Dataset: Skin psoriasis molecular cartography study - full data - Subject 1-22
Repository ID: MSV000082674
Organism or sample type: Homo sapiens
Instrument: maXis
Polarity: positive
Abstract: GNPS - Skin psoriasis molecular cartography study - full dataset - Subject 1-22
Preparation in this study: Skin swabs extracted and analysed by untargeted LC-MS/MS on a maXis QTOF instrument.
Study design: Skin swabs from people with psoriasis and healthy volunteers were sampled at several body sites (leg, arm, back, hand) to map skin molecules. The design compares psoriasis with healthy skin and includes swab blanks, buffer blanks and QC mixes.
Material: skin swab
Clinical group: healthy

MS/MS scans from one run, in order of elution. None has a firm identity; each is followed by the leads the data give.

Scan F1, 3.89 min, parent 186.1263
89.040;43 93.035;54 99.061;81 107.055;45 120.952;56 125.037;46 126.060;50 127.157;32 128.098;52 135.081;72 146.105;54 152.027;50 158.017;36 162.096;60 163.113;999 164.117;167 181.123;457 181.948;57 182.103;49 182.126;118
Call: Not annotated.

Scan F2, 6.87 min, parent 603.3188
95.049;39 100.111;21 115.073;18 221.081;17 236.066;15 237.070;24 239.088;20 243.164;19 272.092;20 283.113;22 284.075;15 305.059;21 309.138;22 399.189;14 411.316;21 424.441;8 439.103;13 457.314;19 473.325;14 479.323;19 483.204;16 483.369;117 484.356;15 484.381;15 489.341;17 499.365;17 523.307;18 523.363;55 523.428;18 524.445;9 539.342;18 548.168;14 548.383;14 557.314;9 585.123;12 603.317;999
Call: Precursor loses SO3 to 523.363. Fragments with one fitting formula: 100.111 C6H14N+.

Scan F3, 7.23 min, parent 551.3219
109.065;31 126.091;37 195.008;37 471.366;999[C25H52NaO6+ (loss of SO3)] 472.320;31 472.368;322 473.367;126 549.339;31
Call: Likely formula C25H52O9S ([M+Na]+, ion C25H52NaO9S+).
Chance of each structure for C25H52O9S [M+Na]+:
- CCCCCCCCCCCCCCCOCCOCCOCCOCCOCCOS(=O)(=O)O 0.39
- CCCCCCCCCCCCCCCCOCC(O)COCCOCCOCCOS(=O)(=O)O (in silico) 0.03
- none of these 0.58

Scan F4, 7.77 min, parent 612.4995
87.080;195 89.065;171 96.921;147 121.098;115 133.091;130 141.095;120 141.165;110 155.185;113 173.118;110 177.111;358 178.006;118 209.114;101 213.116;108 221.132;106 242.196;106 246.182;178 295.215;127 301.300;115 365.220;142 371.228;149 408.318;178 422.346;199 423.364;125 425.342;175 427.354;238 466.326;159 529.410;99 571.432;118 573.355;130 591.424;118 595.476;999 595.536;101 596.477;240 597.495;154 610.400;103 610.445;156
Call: Ion formula probably C32H70NO9+. A better scan would help confirm this.

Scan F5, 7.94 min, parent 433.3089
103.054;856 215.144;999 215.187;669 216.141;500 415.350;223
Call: Tentative formulas, best first: C22H45N2O4S+ 0.08. Fragments with one fitting formula: 103.054 C8H7+.
